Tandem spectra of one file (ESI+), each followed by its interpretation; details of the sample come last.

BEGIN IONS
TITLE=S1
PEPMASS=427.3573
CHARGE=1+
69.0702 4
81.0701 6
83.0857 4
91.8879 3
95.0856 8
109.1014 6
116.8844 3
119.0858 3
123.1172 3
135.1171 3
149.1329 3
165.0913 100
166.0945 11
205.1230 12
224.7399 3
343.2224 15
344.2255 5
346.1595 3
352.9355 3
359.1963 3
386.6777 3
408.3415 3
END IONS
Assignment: C29H47O2+; most likely C29H46O2 as [M+H]+. No structure assigned. (p = 0.74). Retention 6.1 min.
Peaks: 205.1230 C13H17O2+ | 165.0913 C10H13O2+ | 109.1014 C8H13+ | 95.0856 C7H11+ | 81.0701 C6H9+
Structure candidates for C29H46O2 [M+H]+, most likely first: CC(C)=CCCC(C)=CCCC(C)CCCC1(C)CCc2c(C)c(O)c(C)c(C)c2O1, p=0.30 | CC(C)=CCCC(C)=CCCC(C)=CCCC(C)CCc1c(C)c(O)c(C)c(C)c1O, p=0.05 | something else, p=0.65

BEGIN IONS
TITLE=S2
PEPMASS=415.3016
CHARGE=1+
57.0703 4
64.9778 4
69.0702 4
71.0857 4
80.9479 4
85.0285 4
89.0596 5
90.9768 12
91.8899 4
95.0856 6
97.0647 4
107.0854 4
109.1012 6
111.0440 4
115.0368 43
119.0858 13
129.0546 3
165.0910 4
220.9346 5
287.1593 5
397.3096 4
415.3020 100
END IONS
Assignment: By mass alone: 129.0546 C6H9O3+, 119.0858 C9H11+, 111.0440 C6H7O2+, 109.1012 C8H13+, 107.0854 C8H11+, 97.0647 C6H9O+, 95.0856 C7H11+, 89.0596 C4H9O2+, 85.0285 C4H5O2+, 71.0857 C5H11+, 69.0702 C5H9+, 57.0703 C4H9+. Retention 5.4 min.

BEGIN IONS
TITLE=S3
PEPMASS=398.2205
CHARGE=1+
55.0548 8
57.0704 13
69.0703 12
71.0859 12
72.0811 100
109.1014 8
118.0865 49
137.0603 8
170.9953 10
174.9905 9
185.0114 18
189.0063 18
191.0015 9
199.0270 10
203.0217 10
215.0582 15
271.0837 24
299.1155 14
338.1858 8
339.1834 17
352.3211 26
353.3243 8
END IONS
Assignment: Ranked ion formulas (unconfirmed): C17H36NO7S+, score 0.08. By mass alone: 137.0603 C8H9O2+, 118.0865 C5H12NO2+, 109.1014 C8H13+, 72.0811 C4H10N+, 71.0859 C5H11+, 69.0703 C5H9+, 57.0704 C4H9+, 55.0548 C4H7+. Retention 5.9 min.

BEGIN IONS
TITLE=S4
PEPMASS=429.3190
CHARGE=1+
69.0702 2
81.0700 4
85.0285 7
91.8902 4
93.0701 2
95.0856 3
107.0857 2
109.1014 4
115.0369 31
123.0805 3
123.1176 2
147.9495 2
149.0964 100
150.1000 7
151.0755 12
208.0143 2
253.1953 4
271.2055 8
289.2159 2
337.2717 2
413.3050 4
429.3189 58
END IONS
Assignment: C22H46NaO6+; most likely C22H46O6 as [M+Na]+. No structure assigned. This scan alone may not settle the call. (p = 0.72). Retention 5.8 min.
Peaks: 429.3189 C22H46NaO6+ precursor | 151.0755 C9H11O2+ | 149.0964 C10H13O+ | 115.0369 C3H8NaO3+ | 109.1014 C8H13+ | 85.0285 C4H5O2+

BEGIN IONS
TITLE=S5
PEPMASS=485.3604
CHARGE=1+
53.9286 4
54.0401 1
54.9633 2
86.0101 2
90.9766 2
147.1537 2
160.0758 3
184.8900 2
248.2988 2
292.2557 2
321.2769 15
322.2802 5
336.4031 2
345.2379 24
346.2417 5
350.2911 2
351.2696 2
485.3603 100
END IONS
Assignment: Best ion formula, uncertain: C29H50NaO4+. This ion alone may not settle the call. Retention 6.0 min.

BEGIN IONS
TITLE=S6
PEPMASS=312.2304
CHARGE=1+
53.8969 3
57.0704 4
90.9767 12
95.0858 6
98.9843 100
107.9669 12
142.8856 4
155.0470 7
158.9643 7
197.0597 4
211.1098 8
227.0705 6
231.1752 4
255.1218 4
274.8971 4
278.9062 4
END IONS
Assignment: C14H35NO4P+; most likely C14H31O4P as [M+NH4]+. No structure assigned. (p = 0.82). Retention 5.3 min.
Peaks: 211.1098 C8H20O4P+ | 155.0470 C4H12O4P+ | 98.9843 H4O4P+ | 95.0858 C7H11+
Structure candidates for C14H31O4P [M+NH4]+, most likely first: dibutyl hexyl phosphate, CCCCCCOP(=O)(OCCCC)OCCCC, p=0.27 | something else, p=0.73

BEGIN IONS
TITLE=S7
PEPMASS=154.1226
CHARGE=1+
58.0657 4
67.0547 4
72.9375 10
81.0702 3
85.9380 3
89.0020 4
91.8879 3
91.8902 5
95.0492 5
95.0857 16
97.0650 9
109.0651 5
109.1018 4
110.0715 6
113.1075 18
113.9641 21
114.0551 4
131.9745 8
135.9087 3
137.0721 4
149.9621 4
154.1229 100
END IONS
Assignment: Best ion formula, uncertain: C9H16NO+. Possibly formed in the source. Retention 6.1 min.

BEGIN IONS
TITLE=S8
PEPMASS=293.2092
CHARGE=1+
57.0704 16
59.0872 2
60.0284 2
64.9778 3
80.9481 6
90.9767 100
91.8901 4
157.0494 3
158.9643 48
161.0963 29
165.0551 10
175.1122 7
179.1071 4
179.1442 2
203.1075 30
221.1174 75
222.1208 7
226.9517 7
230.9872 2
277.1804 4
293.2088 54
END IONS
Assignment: Best ion formula, uncertain: C16H30NaO3+. This ion alone may not settle the call. Much of the strong signal is not assigned to this ion. Retention 5.5 min.

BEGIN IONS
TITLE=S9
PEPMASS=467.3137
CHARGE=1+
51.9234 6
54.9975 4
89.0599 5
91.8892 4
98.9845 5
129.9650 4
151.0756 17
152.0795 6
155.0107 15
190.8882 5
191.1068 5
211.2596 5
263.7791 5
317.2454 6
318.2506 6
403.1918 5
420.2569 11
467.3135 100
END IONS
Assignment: Best ion formula, uncertain: C28H44NaO4+. This scan alone may not settle the call. Retention 5.9 min.

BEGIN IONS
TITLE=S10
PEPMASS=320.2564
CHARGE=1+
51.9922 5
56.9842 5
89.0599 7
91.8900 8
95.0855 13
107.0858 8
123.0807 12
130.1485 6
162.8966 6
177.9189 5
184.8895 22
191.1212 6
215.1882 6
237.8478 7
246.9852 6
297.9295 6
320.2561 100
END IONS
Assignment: Ion formula C18H35NNaO2+; adduct and structure open. This ion alone may not settle the call. Retention 5.6 min.

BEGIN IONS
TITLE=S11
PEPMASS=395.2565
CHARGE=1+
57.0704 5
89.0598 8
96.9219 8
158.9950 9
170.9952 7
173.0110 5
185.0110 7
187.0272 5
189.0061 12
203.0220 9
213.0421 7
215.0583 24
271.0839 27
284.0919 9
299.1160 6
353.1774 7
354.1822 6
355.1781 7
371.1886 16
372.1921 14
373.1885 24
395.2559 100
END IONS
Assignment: Best ion formula, uncertain: C19H40O6P+. This scan alone may not settle the call. Much of the strong signal is not assigned to this ion. Retention 6.1 min.

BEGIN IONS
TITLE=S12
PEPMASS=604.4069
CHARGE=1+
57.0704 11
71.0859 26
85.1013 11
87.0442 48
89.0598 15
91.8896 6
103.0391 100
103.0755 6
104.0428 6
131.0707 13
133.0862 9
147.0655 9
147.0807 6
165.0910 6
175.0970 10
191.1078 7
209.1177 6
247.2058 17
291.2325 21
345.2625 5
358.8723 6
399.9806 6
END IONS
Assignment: Tentatively CCCCCCCCCc1ccc(OCCOCCOCCOCCOCCOCCOCCOCC(=O)O)cc1 or a related isomer (C31H54O10, [M+NH4]+). Class: Phenol ethers. (p = 0.52). Retention 5.8 min.
Peaks: 291.2325 C19H31O2+ | 247.2058 C17H27O+ | 209.1177 C12H17O3+ | 191.1078 C12H15O2+ | 175.0970 C8H15O4+ | 165.0910 C10H13O2+ | 147.0807 C10H11O+ | 147.0655 C6H11O4+ | 133.0862 C6H13O3+ | 131.0707 C6H11O3+ | 103.0755 C5H11O2+ | 103.0391 C4H7O3+ | 89.0598 C4H9O2+ | 87.0442 C4H7O2+ | 85.1013 C6H13+ | 71.0859 C5H11+ | 57.0704 C4H9+
Structure candidates for C31H54O10 [M+NH4]+, most likely first: CCCCCCCCCc1ccc(OCCOCCOCCOCCOCCOCCOCCOCC(=O)O)cc1, p=0.39 | CCC(C)CCC(CC)c1ccc(OCCOCCOCCOCCOCCOCCOCCOCC(=O)O)cc1, p=0.05 | CCCCCCC(C)(C)c1ccc(OCCOCCOCCOCCOCCOCCOCCOCC(=O)O)cc1 (in silico), p=0.03 | something else, p=0.53

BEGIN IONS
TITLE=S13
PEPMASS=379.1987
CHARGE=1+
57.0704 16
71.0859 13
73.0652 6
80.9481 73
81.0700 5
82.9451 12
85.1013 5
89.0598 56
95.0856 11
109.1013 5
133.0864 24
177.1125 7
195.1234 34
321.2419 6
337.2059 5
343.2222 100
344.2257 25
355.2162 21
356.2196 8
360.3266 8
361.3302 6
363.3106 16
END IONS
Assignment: Precursor loses HCl to 343.2222. By mass alone: 133.0864 C6H13O3+, 95.0856 C7H11+, 89.0598 C4H9O2+, 85.1013 C6H13+, 73.0652 C4H9O+, 71.0859 C5H11+, 57.0704 C4H9+. Retention 6.1 min.

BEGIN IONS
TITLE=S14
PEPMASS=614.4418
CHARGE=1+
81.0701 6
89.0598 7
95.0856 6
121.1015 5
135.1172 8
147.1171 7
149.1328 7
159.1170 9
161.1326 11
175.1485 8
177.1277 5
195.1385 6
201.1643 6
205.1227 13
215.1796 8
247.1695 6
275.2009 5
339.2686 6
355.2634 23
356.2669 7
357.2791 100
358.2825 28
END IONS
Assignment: Best ion formula, uncertain: C37H60NO6+. (p = 0.68). Retention 6.2 min.
Peaks: 357.2791 C24H37O2+ | 355.2634 C24H35O2+ | 339.2686 C24H35O+ | 275.2009 C18H27O2+ | 247.1695 C16H23O2+ | 215.1796 C16H23+ | 205.1227 C13H17O2+ | 201.1643 C15H21+ | 195.1385 C12H19O2+ | 177.1277 C12H17O+ | 175.1485 C13H19+ | 161.1326 C12H17+ | 159.1170 C12H15+ | 149.1328 C11H17+ | 147.1171 C11H15+ | 135.1172 C10H15+ | 121.1015 C9H13+ | 95.0856 C7H11+ | 81.0701 C6H9+

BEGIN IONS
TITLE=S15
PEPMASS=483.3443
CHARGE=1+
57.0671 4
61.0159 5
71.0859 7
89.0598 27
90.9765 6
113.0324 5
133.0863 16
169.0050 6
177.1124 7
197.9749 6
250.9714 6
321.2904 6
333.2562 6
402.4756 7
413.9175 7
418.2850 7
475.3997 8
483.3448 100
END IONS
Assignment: Best ion formula, uncertain: C29H48NaO4+. This ion alone may not settle the call. (p = 0.83). Retention 5.3 min.
Peaks: 483.3448 C29H48NaO4+ precursor | 71.0859 C5H11+

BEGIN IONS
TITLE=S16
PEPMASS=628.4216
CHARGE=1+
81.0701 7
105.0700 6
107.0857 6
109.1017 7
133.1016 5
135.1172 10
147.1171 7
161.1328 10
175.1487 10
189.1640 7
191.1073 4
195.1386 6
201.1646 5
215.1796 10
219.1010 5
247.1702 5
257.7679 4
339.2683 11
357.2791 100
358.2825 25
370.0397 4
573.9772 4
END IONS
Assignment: Best ion formula, uncertain: C37H58NO7+. (p = 0.54). Retention 6.1 min.
Peaks: 357.2791 C24H37O2+ | 339.2683 C24H35O+ | 247.1702 C16H23O2+ | 219.1010 C13H15O3+ | 215.1796 C16H23+ | 201.1646 C15H21+ | 195.1386 C12H19O2+ | 191.1073 C12H15O2+ | 189.1640 C14H21+ | 175.1487 C13H19+ | 161.1328 C12H17+ | 147.1171 C11H15+ | 135.1172 C10H15+ | 133.1016 C10H13+ | 109.1017 C8H13+ | 107.0857 C8H11+ | 105.0700 C8H9+ | 81.0701 C6H9+

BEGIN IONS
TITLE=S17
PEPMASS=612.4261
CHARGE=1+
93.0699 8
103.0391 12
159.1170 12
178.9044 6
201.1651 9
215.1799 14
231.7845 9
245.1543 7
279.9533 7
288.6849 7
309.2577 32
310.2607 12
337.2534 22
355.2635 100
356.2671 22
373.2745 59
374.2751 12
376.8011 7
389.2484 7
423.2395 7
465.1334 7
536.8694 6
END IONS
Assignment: C37H58NO6+; most likely C37H54O6 as [M+NH4]+. No structure assigned. (p = 0.79). Retention 6.0 min.
Peaks: 373.2745 C24H37O3+ | 355.2635 C24H35O2+ | 337.2534 C24H33O+ | 309.2577 C23H33+ | 245.1543 C16H21O2+ | 215.1799 C16H23+ | 201.1651 C15H21+ | 159.1170 C12H15+ | 103.0391 C4H7O3+ | 93.0699 C7H9+

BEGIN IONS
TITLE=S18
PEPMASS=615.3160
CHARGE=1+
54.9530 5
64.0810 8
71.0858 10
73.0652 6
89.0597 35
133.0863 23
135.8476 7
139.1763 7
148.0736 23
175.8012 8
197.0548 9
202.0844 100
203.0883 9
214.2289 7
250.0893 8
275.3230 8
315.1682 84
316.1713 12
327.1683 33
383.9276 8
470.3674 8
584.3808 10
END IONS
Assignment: Best ion formula, uncertain: C33H44N4NaO6+. (p = 0.71). Retention 5.7 min.
Peaks: 327.1683 C17H24N2NaO3+ | 315.1682 C16H24N2NaO3+ | 214.2289 C12H28N3+ | 202.0844 C10H13NNaO2+ | 148.0736 C7H11NNaO+ | 73.0652 C4H9O+ | 71.0858 C5H11+
Structure candidates for C33H44N4O6 [M+Na]+, most likely first: CCC1=C(C)C(Cc2[nH]c(Cc3[nH]c(CC4NC(=O)C(C)C4CC)c(C)c3CCC(=O)O)c(CCC(=O)O)c2C)=NC1=O, p=0.12 | something else, p=0.88

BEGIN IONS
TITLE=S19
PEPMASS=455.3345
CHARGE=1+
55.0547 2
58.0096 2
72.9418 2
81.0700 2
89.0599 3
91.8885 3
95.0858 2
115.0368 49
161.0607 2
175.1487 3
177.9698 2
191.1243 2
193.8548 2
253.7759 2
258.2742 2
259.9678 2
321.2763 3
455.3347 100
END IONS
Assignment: Best ion formula, uncertain: C24H48NaO6+. (p = 0.67). Retention 5.9 min.
Peaks: 455.3347 C24H48NaO6+ precursor | 321.2763 C19H38NaO2+ | 175.1487 C13H19+ | 115.0368 C3H8NaO3+ | 95.0858 C7H11+ | 81.0700 C6H9+

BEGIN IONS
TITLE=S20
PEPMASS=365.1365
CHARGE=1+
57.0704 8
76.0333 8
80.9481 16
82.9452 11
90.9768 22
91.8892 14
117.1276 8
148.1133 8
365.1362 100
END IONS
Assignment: Ion formula C20H22NaO5+; adduct and structure open. This ion alone may not settle the call. Retention 5.6 min.

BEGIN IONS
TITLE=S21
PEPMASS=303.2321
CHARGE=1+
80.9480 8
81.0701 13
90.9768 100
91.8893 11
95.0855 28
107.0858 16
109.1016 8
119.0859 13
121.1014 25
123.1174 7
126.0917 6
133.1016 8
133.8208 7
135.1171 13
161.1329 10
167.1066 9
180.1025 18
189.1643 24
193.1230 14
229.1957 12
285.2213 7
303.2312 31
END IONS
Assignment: Ion formula C20H31O2+; adduct and structure open. (p = 1.00). Retention 5.4 min.
Peaks: 303.2312 C20H31O2+ precursor | 285.2213 C20H29O+ | 229.1957 C17H25+ | 193.1230 C12H17O2+ | 189.1643 C14H21+ | 167.1066 C10H15O2+ | 161.1329 C12H17+ | 135.1171 C10H15+ | 133.1016 C10H13+ | 123.1174 C9H15+ | 121.1014 C9H13+ | 119.0859 C9H11+ | 109.1016 C8H13+ | 107.0858 C8H11+ | 95.0855 C7H11+ | 81.0701 C6H9+

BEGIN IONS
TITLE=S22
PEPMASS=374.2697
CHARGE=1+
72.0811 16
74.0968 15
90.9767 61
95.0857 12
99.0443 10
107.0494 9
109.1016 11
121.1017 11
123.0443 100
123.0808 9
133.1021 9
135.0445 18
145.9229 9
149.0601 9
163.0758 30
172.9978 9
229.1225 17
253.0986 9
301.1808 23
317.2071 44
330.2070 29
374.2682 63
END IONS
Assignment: C23H36NO3+; most likely C23H35NO3 as [M+H]+. No structure assigned. (p = 0.83). Retention 5.3 min.
Peaks: 374.2682 C23H36NO3+ precursor | 330.2070 C20H28NO3+ | 301.1808 C19H25O3+ | 229.1225 C15H17O2+ | 163.0758 C10H11O2+ | 149.0601 C9H9O2+ | 135.0445 C8H7O2+ | 133.1021 C10H13+ | 123.0808 C8H11O+ | 123.0443 C7H7O2+ | 121.1017 C9H13+ | 109.1016 C8H13+ | 107.0494 C7H7O+ | 99.0443 C5H7O2+ | 95.0857 C7H11+ | 74.0968 C4H12N+ | 72.0811 C4H10N+

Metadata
Species: Homo sapiens
Acquired on: Q Exactive
Preparation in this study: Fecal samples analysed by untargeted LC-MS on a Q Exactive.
Clinical group: inflammatory bowel disease
Material: feces
Title: IBD Stool Samples Metabolomics
